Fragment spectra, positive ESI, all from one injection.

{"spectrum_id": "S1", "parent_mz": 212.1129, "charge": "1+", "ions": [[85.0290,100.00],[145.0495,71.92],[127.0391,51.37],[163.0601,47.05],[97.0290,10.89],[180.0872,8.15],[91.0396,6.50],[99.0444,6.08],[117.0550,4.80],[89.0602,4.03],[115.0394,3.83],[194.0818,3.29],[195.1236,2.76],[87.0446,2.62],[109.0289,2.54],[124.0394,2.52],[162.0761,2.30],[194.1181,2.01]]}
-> Tentatively Methyl beta-galactoside, COC1OC(CO)C(O)C(O)C1O or a related isomer (C7H14O6, [M+NH4]+). Class: Organooxygen compounds. Estimated probability 0.51. RT = 0.9 min.
Possible structures for C7H14O6 [M+NH4]+ (probability): 0.51 Methyl beta-galactoside, COC1OC(CO)C(O)C(O)C1O; 0.11 1-(5-hydroxy-4-methoxy-1,3-dioxan-2-yl)ethane-1,2-diol, COC1OC(C(O)CO)OCC1O; 0.38 not listed
Annotated peaks: m/z 85.0290 C4H5O2+ loss of C3H13NO4; m/z 89.0602 C4H9O2+ loss of C3H9NO4; m/z 91.0396 C3H7O3+ loss of C4H11NO3; m/z 97.0290 C5H5O2+ loss of C2H13NO4; m/z 99.0444 C5H7O2+ loss of C2H11NO4; m/z 117.0550 C5H9O3+ loss of C2H9NO3; m/z 127.0391 C6H7O3+ loss of CH11NO3; m/z 145.0495 C6H9O4+ loss of CH9NO2; m/z 163.0601 C6H11O5+ loss of CH7NO; m/z 180.0872 C6H14NO5+ loss of CH4O

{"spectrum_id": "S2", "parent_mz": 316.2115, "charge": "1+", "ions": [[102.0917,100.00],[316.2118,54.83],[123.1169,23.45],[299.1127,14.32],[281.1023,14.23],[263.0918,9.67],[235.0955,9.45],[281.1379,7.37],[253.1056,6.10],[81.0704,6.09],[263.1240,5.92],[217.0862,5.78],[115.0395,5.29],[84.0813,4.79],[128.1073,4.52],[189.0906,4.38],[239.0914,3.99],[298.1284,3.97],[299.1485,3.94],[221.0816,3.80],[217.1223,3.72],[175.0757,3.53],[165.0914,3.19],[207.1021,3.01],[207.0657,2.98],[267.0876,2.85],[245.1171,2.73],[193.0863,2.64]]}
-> Likely formula C16H29NO5 ([M+H]+, ion C16H30NO5+). Estimated probability 0.85. RT = 3.4 min.
Annotated peaks: m/z 81.0704 C6H9+; m/z 84.0813 C5H10N+; m/z 102.0917 C5H12NO+; m/z 115.0395 C5H7O3+; m/z 123.1169 C9H15+ loss of C7H15NO5; m/z 128.1073 C7H14NO+ loss of C9H16O4; m/z 316.2118 C16H30NO5+ (precursor)

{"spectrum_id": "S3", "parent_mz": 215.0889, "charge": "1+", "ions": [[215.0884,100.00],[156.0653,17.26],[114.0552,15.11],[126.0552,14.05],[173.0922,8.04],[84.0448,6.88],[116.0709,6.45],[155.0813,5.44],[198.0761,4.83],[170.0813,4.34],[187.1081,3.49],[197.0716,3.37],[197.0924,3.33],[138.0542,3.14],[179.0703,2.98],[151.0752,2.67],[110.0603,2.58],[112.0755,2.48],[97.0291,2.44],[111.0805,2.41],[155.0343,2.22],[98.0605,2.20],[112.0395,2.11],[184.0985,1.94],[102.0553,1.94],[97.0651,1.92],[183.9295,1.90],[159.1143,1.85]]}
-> Best ion formula, uncertain: C8H16NaO5+. A better scan would help confirm this. RT = 1.1 min

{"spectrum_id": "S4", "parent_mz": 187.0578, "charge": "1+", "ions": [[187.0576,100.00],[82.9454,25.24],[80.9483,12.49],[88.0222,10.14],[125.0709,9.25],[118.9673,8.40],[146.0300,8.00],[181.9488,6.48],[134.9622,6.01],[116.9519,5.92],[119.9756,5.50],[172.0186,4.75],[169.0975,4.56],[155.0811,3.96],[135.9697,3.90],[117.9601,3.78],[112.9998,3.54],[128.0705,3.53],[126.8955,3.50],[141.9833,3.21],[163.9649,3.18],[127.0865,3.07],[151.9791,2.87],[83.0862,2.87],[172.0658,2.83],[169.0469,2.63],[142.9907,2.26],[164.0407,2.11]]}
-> Best ion formula, uncertain: C6H12NaO5+. A better scan would help confirm this. RT = 0.7 min

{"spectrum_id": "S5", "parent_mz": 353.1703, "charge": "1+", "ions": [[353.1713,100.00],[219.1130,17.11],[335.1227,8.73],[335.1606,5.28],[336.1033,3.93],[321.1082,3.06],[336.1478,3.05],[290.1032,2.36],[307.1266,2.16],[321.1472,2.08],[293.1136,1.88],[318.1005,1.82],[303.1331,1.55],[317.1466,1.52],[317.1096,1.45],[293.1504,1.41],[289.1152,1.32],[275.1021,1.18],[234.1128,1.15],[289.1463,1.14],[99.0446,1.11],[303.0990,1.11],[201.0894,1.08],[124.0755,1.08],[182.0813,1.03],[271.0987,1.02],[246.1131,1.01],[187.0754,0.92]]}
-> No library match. No confident formula. Mass differences fit H2O to 335.1606. Low-mass fragments fit 99.0446 C5H7O2+. RT = 3.2 min

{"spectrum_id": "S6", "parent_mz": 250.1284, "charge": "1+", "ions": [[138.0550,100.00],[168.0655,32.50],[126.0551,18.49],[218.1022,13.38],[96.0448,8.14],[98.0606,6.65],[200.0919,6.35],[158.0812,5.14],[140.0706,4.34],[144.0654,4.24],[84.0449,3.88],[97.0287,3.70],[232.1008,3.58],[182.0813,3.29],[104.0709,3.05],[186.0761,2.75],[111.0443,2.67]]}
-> Tentatively COC1OC(CO)C(OC)C(O)C1NC(C)=O or a related isomer (C10H19NO6, [M+H]+). Class: Organooxygen compounds. Estimated probability 0.50. RT = 0.9 min.
Annotated peaks: m/z 96.0448 C5H6NO+ loss of C5H14O5; m/z 98.0606 C5H8NO+ loss of C5H12O5; m/z 126.0551 C6H8NO2+ loss of C4H12O4; m/z 138.0550 C7H8NO2+ loss of C3H12O4; m/z 140.0706 C7H10NO2+ loss of C3H10O4; m/z 144.0654 C6H10NO3+ loss of C4H10O3; m/z 158.0812 C7H12NO3+ loss of C3H8O3; m/z 168.0655 C8H10NO3+ loss of C2H10O3; m/z 200.0919 C9H14NO4+ loss of CH6O2; m/z 218.1022 C9H16NO5+ loss of CH4O

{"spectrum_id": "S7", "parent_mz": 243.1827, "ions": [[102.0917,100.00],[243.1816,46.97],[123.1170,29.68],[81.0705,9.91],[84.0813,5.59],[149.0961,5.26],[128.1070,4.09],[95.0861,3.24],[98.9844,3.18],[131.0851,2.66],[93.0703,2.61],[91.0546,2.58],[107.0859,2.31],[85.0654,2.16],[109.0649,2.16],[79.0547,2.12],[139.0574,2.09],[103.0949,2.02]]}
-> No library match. No confident formula. Low-mass fragments fit 123.1170 C9H15+, 102.0917 C5H12NO+, 84.0813 C5H10N+, 81.0705 C6H9+. RT = 2.8 min

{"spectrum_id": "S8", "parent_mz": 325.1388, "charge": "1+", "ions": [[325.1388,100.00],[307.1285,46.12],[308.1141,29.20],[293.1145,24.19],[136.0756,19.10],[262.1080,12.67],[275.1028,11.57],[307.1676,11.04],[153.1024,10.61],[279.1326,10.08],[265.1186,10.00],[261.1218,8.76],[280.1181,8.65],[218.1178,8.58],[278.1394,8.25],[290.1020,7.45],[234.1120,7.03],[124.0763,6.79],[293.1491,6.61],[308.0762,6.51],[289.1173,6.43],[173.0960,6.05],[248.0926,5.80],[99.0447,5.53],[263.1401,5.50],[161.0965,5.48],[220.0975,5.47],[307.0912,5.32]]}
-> The ion is C15H21N2O6+. A better scan would help confirm this. Estimated probability 0.94. RT = 2.9 min.
Annotated peaks: m/z 99.0447 C5H7O2+; m/z 124.0763 C7H10NO+; m/z 136.0756 C8H10NO+ loss of C7H11NO5; m/z 153.1024 C8H13N2O+ loss of C7H8O5; m/z 161.0965 C11H13O+ loss of C4H8N2O5; m/z 173.0960 C12H13O+ loss of C3H8N2O5; m/z 218.1178 C13H16NO2+ loss of C2H5NO4; m/z 220.0975 C12H14NO3+ loss of C3H7NO3; m/z 234.1120 C13H16NO3+ loss of C2H5NO3; m/z 248.0926 C13H14NO4+ loss of C2H7NO2; m/z 262.1080 C14H16NO4+ loss of CH5NO2; m/z 263.1401 C14H19N2O3+ loss of CH2O3; m/z 265.1186 C13H17N2O4+ loss of C2H4O2; m/z 275.1028 C14H15N2O4+ loss of CH6O2; m/z 280.1181 C14H18NO5+ loss of CH3NO; m/z 290.1020 C15H16NO5+ loss of H2O + NH3; m/z 293.1145 C14H17N2O5+ loss of CH4O; m/z 307.1285 C15H19N2O5+ loss of H2O; m/z 308.1141 C15H18NO6+ loss of NH3; m/z 325.1388 C15H21N2O6+ (precursor)

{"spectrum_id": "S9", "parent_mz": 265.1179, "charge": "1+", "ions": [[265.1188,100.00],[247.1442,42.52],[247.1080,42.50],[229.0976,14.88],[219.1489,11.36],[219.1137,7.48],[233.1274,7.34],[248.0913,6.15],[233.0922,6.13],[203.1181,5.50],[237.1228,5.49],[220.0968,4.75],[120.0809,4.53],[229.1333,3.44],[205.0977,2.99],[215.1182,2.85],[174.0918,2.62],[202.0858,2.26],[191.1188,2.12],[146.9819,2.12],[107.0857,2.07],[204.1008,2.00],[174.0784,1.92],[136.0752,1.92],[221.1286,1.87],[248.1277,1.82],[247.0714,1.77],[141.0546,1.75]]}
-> The ion is C13H17N2O4+. Estimated probability 0.99. RT = 2.9 min.
Annotated peaks: m/z 107.0857 C8H11+ loss of C5H6N2O4; m/z 120.0809 C8H10N+ loss of C5H7NO4; m/z 136.0752 C8H10NO+ loss of C5H7NO3; m/z 141.0546 C7H9O3+ loss of C6H8N2O; m/z 174.0918 C11H12NO+ loss of C2H5NO3; m/z 191.1188 C11H15N2O+ loss of C2H2O3; m/z 202.0858 C12H12NO2+ loss of CH5NO2; m/z 203.1181 C12H15N2O+ loss of CH2O3; m/z 205.0977 C11H13N2O2+ loss of C2H4O2; m/z 219.1137 C12H15N2O2+ loss of CH2O2; m/z 220.0968 C12H14NO3+ loss of CH3NO; m/z 221.1286 C12H17N2O2+ loss of CO2; m/z 229.0976 C13H13N2O2+ loss of 2 H2O; m/z 233.0922 C12H13N2O3+ loss of CH4O; m/z 237.1228 C12H17N2O3+ loss of CO; m/z 247.1080 C13H15N2O3+ loss of H2O; m/z 248.0913 C13H14NO4+ loss of NH3; m/z 265.1188 C13H17N2O4+ (precursor)

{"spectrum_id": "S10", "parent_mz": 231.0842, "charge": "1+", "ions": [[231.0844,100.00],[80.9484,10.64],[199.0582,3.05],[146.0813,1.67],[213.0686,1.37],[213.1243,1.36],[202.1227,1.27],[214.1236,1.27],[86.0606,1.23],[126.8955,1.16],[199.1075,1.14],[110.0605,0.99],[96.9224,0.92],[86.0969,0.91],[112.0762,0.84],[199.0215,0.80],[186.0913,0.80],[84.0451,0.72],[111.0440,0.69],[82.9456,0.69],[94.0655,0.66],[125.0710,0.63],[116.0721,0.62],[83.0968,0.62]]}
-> Best ion formula, uncertain: C8H16NaO6+. This spectrum alone may not be enough to confirm it. RT = 0.7 min

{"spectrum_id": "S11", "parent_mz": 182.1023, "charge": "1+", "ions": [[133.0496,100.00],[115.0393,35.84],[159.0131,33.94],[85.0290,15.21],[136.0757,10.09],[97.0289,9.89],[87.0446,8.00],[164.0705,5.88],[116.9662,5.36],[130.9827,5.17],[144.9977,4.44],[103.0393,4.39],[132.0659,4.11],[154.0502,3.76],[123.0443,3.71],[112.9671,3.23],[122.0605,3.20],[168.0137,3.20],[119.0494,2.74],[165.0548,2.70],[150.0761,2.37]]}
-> Likely formula C6H12O5 ([M+NH4]+, ion C6H16NO5+). A better scan would help confirm this. Estimated probability 0.91. RT = 0.9 min.
Annotated peaks: m/z 85.0290 C4H5O2+ loss of C2H11NO3; m/z 87.0446 C4H7O2+ loss of C2H9NO3; m/z 97.0289 C5H5O2+ loss of CH11NO3; m/z 103.0393 C4H7O3+ loss of C2H9NO2; m/z 115.0393 C5H7O3+ loss of CH9NO2; m/z 133.0496 C5H9O4+ loss of CH7NO

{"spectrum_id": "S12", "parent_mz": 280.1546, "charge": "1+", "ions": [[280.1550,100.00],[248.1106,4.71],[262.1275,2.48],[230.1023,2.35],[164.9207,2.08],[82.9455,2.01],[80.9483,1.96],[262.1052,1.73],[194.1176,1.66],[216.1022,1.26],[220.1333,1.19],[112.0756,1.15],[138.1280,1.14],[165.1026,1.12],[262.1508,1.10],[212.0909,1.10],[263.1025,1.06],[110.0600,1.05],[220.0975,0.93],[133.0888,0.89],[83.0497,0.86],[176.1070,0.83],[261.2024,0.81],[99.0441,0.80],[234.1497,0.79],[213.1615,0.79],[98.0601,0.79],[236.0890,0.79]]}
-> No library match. No confident formula. Mass differences fit CH2O2 to 234.1497, C2H4O2 to 220.1333. Low-mass fragments fit 138.1280 C9H16N+, 112.0756 C6H10NO+, 110.0600 C6H8NO+, 99.0441 C5H7O2+, 98.0601 C5H8NO+, 83.0497 C5H7O+. RT = 0.7 min

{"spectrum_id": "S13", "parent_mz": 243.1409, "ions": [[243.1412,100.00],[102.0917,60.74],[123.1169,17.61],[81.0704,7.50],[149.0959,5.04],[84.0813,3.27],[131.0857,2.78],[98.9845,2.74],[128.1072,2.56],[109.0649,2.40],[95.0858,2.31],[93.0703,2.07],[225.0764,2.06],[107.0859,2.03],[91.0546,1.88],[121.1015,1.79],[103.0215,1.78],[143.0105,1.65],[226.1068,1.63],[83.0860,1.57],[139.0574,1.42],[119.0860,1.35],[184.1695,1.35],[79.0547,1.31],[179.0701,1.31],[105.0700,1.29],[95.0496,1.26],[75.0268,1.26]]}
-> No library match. No confident formula. Low-mass fragments fit 123.1169 C9H15+, 81.0704 C6H9+. RT = 2.8 min

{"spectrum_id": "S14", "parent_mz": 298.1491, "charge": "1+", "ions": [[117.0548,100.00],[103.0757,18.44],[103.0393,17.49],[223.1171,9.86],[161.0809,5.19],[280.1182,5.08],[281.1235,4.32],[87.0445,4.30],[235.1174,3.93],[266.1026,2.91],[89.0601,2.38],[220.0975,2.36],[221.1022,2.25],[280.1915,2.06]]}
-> Tentatively COC(=O)COCCOCCOCCOCC(=O)O (C11H20O8, [M+NH4]+). Class: Carboxylic acids and derivatives. Estimated probability 0.56. RT = 3.3 min.
Possible structures for C11H20O8 [M+NH4]+ (probability): 0.56 COC(=O)COCCOCCOCCOCC(=O)O; 0.44 not listed
Annotated peaks: m/z 87.0445 C4H7O2+; m/z 103.0393 C4H7O3+ loss of C7H17NO5; m/z 103.0757 C5H11O2+ loss of C6H13NO6; m/z 117.0548 C5H9O3+ loss of C6H15NO5; m/z 161.0809 C7H13O4+ loss of C4H11NO4; m/z 223.1171 C9H19O6+ loss of C2H5NO2; m/z 281.1235 C11H21O8+ loss of NH3

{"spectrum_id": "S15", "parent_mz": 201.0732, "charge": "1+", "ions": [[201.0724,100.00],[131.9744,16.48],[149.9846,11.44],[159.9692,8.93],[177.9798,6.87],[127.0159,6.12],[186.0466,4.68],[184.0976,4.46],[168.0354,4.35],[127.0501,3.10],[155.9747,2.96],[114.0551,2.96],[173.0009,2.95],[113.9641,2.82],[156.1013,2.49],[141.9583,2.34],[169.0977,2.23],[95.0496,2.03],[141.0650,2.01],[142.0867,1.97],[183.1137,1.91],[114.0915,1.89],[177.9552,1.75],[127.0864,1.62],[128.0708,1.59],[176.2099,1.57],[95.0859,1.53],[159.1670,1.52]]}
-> Best ion formula, uncertain: C7H14NaO5+. Another ion of the same compound would help confirm this. RT = 1.1 min

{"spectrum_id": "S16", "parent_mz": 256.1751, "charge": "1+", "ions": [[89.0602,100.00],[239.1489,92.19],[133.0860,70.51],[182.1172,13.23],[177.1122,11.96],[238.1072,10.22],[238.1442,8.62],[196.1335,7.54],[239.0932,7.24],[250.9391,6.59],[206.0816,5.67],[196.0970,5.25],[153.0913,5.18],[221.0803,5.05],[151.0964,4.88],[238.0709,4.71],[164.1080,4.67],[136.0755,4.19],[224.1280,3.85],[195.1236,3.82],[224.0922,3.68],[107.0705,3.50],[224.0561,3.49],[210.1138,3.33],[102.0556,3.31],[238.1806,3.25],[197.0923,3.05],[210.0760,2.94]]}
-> [M+NH4]+ of C10H22O6, probably pentaethylene glycol, OCCOCCOCCOCCOCCO. Class: Organooxygen compounds. Estimated probability 0.88. RT = 2.5 min.
Possible structures for C10H22O6 [M+NH4]+ (probability): 0.88 pentaethylene glycol, OCCOCCOCCOCCOCCO; 0.12 not listed
Annotated peaks: m/z 89.0602 C4H9O2+ (*CCOCCO); m/z 133.0860 C6H13O3+ (*CCOCCOCCO); m/z 151.0964 C6H15O4+ (*OCCOCCOCCO); m/z 153.0913 C9H13O2+ loss of CH13NO4; m/z 177.1122 C8H17O4+ (*CCOCCOCCOCCO); m/z 239.1489 C10H23O6+ loss of NH3

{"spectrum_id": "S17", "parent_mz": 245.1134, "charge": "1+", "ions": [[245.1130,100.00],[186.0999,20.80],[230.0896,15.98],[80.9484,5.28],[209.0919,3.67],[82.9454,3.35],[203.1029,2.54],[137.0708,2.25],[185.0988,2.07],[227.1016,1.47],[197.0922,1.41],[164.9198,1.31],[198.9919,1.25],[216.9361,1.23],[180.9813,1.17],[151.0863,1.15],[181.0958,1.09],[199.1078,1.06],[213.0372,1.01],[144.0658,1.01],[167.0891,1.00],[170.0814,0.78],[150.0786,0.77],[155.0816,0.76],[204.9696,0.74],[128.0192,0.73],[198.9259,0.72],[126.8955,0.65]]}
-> [M+H]+ of C10H16N2O5, probably Palythine, COC1=C(NCC(=O)O)CC(O)(CO)CC1=N. Class: Carboxylic acids and derivatives. Estimated probability 0.76. RT = 0.7 min.
Possible structures for C10H16N2O5 [M+H]+ (probability): 0.76 Palythine, COC1=C(NCC(=O)O)CC(O)(CO)CC1=N; 0.24 not listed
Annotated peaks: m/z 137.0708 C7H9N2O+ loss of C3H8O4; m/z 144.0658 C6H10NO3+ loss of C4H7NO2; m/z 151.0863 C8H11N2O+ loss of C2H6O4; m/z 197.0922 C9H13N2O3+ loss of CH4O2; m/z 199.1078 C9H15N2O3+ loss of CH2O2; m/z 203.1029 C8H15N2O4+ loss of C2H2O; m/z 209.0919 C10H13N2O3+ loss of 2 H2O; m/z 230.0896 C9H14N2O5+•; m/z 245.1130 C10H17N2O5+ (precursor)

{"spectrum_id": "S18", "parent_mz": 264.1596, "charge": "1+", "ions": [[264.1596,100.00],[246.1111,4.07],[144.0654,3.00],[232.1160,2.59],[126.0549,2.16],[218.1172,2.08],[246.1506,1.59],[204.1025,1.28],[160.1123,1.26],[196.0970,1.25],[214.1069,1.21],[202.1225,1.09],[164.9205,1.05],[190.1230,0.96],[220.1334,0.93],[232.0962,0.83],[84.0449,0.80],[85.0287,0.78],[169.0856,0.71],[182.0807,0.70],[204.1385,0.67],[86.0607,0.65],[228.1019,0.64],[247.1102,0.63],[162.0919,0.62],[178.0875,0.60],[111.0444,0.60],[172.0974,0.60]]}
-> Best ion formula, uncertain: C15H22NO3+. A better scan would help confirm this. Estimated probability 0.73. RT = 0.7 min.
Annotated peaks: m/z 84.0449 C4H6NO+ loss of C11H16O2; m/z 85.0287 C4H5O2+ loss of C11H17NO; m/z 86.0607 C4H8NO+ loss of C11H14O2; m/z 111.0444 C6H7O2+ loss of C9H15NO; m/z 126.0549 C6H8NO2+ loss of C9H14O; m/z 144.0654 C6H10NO3+ loss of C9H12; m/z 160.1123 C11H14N+ loss of C4H8O3; m/z 162.0919 C10H12NO+ loss of C5H10O2; m/z 169.0856 C9H13O3+ loss of C6H9N; m/z 172.0974 C8H14NO3+ loss of C7H8; m/z 178.0875 C10H12NO2+ loss of C5H10O; m/z 182.0807 C9H12NO3+ loss of C6H10; m/z 190.1230 C12H16NO+ loss of C3H6O2; m/z 196.0970 C10H14NO3+ loss of C5H8; m/z 202.1225 C13H16NO+ loss of C2H6O2; m/z 204.1025 C12H14NO2+ loss of C3H8O; m/z 204.1385 C13H18NO+ loss of C2H4O2; m/z 218.1172 C13H16NO2+ loss of C2H6O; m/z 220.1334 C13H18NO2+ loss of C2H4O; m/z 264.1596 C15H22NO3+ (precursor)

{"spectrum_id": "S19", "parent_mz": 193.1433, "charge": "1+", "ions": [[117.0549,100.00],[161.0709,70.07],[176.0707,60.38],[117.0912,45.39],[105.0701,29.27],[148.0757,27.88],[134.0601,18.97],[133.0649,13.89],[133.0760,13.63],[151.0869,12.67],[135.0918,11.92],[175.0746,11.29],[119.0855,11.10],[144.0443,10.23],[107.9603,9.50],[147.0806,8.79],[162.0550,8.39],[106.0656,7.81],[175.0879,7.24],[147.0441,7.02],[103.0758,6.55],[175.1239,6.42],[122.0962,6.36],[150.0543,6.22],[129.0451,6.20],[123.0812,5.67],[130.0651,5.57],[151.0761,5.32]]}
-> Likely formula C9H20O4 ([M+H]+, ion C9H21O4+). RT = 3.2 min

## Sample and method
Acquired on: Q Exactive
Study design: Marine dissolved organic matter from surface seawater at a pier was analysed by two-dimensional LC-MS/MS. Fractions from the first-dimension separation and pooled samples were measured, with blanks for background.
This injection: run type: pooled QC; method: acidic mobile phase
Title: 2D-DOM I
Repository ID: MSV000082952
